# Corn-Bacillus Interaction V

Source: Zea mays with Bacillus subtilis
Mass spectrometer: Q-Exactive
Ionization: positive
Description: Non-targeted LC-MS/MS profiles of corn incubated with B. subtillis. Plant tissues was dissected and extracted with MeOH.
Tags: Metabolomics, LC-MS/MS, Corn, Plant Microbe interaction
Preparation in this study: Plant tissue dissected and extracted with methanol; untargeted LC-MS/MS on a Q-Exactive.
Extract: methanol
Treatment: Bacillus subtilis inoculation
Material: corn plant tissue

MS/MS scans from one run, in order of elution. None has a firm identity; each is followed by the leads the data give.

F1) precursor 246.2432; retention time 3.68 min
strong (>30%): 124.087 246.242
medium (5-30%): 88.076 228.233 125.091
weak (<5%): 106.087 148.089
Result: Ion formula C14H32NO2+; adduct and structure open.

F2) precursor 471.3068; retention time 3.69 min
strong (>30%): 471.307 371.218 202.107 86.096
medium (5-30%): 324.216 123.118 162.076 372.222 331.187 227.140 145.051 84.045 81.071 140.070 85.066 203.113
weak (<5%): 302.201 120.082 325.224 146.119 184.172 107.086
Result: Tentative composition C24H43N2O7+. A better scan would help confirm this. Confidence 0.80.
Assigned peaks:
- 81.071 C6H9+
- 84.045 C4H6NO+
- 85.066 C5H9O+
- 86.096 C5H12N+
- 107.086 C8H11+
- 120.082 C8H10N+
- 140.070 C7H10NO2+
- 145.051 C9H7NO+•
- 146.119 C7H16NO2+
- 162.076 C6H12NO4+
- 202.107 C9H16NO4+
- 227.140 C11H19N2O3+
- 324.216 C18H30NO4+
- 325.224 C15H33O7+
- 331.187 C15H27N2O6+
- 371.218 C18H31N2O6+
- 471.307 precursor

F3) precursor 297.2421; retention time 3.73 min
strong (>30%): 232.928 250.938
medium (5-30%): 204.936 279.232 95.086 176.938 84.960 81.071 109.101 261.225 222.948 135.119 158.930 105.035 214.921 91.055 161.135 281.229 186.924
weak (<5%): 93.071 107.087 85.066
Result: Reads as inorganic or metal-containing ion. Confidence 0.80.

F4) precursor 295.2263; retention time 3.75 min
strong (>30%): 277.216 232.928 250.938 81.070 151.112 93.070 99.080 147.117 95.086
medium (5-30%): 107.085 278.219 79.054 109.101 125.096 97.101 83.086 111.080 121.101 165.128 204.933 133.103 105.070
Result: Tentative composition C18H31O3+. Confidence 0.56.
Assigned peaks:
- 79.054 C6H7+
- 81.070 C6H9+
- 83.086 C6H11+
- 93.070 C7H9+
- 95.086 C7H11+
- 97.101 C7H13+
- 99.080 C6H11O+
- 105.070 C8H9+
- 107.085 C8H11+
- 109.101 C8H13+
- 111.080 C7H11O+
- 121.101 C9H13+
- 125.096 C8H13O+
- 147.117 C11H15+
- 151.112 C10H15O+
- 165.128 C11H17O+
- 277.216 C18H29O2+ (H2O lost)

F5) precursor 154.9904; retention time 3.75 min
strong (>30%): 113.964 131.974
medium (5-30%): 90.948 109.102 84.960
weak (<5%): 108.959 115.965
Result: Reads as inorganic or metal-containing ion. Confidence 0.80.

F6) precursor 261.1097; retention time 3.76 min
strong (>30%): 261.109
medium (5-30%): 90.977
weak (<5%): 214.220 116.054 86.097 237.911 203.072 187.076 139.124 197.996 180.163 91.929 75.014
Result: Ion formula C13H18NaO4+; adduct and structure open. Another ion of the same compound would help confirm this.

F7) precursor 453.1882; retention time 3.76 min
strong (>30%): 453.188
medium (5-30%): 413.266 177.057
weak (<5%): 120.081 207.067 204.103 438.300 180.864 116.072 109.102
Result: Small ions: 120.081 C8H10N+, 116.072 C5H10NO2+, 109.102 C8H13+.

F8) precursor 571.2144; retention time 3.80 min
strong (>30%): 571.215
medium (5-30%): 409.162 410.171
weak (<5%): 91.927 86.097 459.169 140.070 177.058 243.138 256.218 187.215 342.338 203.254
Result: Mass differences fit C6H10O5 to 409.162. Small ions: 86.097 C5H12N+.

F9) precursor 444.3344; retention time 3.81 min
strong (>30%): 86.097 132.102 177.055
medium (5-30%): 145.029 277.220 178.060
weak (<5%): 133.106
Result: Tentative composition C24H46NO6+. Class: Carboxylic acids and derivatives. Confidence 0.69.
Assigned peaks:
- 86.097 C5H12N+
- 132.102 C6H14NO2+
- 145.029 C9H5O2+
- 177.055 C10H9O3+

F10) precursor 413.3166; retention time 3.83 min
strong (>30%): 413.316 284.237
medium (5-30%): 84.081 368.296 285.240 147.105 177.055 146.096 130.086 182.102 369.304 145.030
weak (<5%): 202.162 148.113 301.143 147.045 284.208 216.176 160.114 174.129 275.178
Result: Mass differences fit CH3NO to 368.296. Small ions: 148.113 C10H14N+, 146.096 C10H12N+, 84.081 C5H10N+. Tentative formulas, best first: C26H41N2O2+ 0.42.

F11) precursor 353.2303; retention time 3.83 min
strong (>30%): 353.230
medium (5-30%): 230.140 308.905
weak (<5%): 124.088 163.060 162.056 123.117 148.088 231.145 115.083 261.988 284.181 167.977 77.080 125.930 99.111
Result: Tentative composition C20H33O5+. A better scan would help confirm this.

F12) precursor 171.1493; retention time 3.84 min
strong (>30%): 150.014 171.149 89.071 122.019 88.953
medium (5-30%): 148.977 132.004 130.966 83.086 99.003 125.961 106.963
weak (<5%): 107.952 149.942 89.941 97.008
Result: Tentative composition C9H19N2O+. The call may need more than this one scan. Much of the strong signal is not assigned to this ion.

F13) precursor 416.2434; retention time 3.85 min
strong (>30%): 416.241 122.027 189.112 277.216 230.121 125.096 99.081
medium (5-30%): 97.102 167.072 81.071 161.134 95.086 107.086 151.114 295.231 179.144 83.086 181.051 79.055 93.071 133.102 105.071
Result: Small ions: 133.102 C10H13+, 107.086 C8H11+, 105.071 C8H9+, 99.081 C6H11O+, 97.102 C7H13+, 95.086 C7H11+, 93.071 C7H9+, 83.086 C6H11+, 81.071 C6H9+, 79.055 C6H7+.

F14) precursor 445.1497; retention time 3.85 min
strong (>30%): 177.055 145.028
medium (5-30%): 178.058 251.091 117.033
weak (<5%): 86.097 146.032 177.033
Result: [M+H]+ of C23H24O9; best candidate, uncertain: Diferuloyl glycerol, COc1cc(C=CC(=O)OCC(O)COC(=O)C=Cc2ccc(O)c(OC)c2)ccc1O. Confidence 0.61.
Structure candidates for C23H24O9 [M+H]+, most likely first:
- Diferuloyl glycerol, COc1cc(C=CC(=O)OCC(O)COC(=O)C=Cc2ccc(O)c(OC)c2)ccc1O, p=0.61
- 1,2-diferuloyl-glycerol, COc1cc(C=CC(=O)OCC(CO)OC(=O)C=Cc2ccc(O)c(OC)c2)ccc1O, p=0.26
- something else, p=0.13
Assigned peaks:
- 117.033 C8H5O+
- 145.028 C9H5O2+
- 177.055 C10H9O3+
- 251.091 C13H15O5+

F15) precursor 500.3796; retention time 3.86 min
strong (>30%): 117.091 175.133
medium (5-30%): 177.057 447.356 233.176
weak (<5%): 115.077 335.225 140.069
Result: [M+NH4]+ of C24H50O9, probably PPG (8), CC(O)COC(C)COC(C)COC(C)COC(C)COC(C)COC(C)COC(C)CO. Confidence 0.75.
Structure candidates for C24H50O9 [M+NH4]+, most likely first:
- PPG (8), CC(O)COC(C)COC(C)COC(C)COC(C)COC(C)COC(C)COC(C)CO, p=0.75
- OCCCOCCCOCCCOCCCOCCCOCCCOCCCOCCCO, p=0.05
- CC(O)COC(C)COC(C)COC(C)COCC(C)OCC(C)OCC(C)OCC(C)O, p=0.04
- something else, p=0.16
Assigned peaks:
- 115.077 C6H11O2+
- 117.091 C6H13O2+
- 175.133 C9H19O3+
- 233.176 C12H25O4+

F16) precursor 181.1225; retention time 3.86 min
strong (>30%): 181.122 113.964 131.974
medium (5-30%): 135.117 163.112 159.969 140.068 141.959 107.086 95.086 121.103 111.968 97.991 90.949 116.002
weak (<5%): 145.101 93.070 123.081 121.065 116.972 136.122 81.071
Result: Ion formula C11H17O2+; adduct and structure open. May be an in-source fragment. Much of the strong signal is not assigned to this ion.

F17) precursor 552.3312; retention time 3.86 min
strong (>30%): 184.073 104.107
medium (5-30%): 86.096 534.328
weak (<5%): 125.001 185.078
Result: Tentatively the lipid LPC 18:2;O2 (C26H50NO9P, [M+H]+). Confidence 0.91.
Assigned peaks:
- 86.096 C5H12N+
- 104.107 C5H14NO+
- 184.073 C5H15NO4P+

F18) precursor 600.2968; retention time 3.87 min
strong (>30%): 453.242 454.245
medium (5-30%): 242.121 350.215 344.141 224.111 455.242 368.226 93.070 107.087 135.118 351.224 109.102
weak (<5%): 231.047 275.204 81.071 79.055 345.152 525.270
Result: Small ions: 109.102 C8H13+, 107.087 C8H11+, 93.070 C7H9+.

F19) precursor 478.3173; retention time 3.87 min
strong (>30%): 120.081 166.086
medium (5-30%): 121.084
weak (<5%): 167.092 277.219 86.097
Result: Likely formula C27H43NO6 ([M+H]+, ion C27H44NO6+). Confidence 0.84.
Assigned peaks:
- 120.081 C8H10N+
- 166.086 C9H12NO2+

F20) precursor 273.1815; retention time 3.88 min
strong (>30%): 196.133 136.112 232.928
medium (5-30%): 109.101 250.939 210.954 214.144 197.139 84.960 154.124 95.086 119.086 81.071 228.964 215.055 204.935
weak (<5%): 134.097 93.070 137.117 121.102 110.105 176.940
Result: Likely formula C13H21NO4 ([M+NH4]+, ion C13H25N2O4+). Confidence 0.79.
Assigned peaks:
- 81.071 C6H9+
- 93.070 C7H9+
- 95.086 C7H11+
- 109.101 C8H13+
- 119.086 C9H11+
- 134.097 C9H12N+
- 136.112 C9H14N+
- 196.133 C11H18NO2+ (C2H7NO2 lost)
- 214.144 C11H20NO3+ (C2H5NO lost)

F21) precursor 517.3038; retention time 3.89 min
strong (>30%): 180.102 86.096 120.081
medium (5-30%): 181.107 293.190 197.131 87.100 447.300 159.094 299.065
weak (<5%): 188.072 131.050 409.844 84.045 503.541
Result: Small ions: 120.081 C8H10N+, 86.096 C5H12N+. Tentative formulas, best first: C25H46N2O7P+ 0.15.

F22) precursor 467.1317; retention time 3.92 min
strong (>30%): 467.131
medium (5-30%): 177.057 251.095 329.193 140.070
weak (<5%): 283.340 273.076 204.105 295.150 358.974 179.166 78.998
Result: Ion formula C23H24NaO9+; adduct and structure open. Another ion of the same compound would help confirm this.
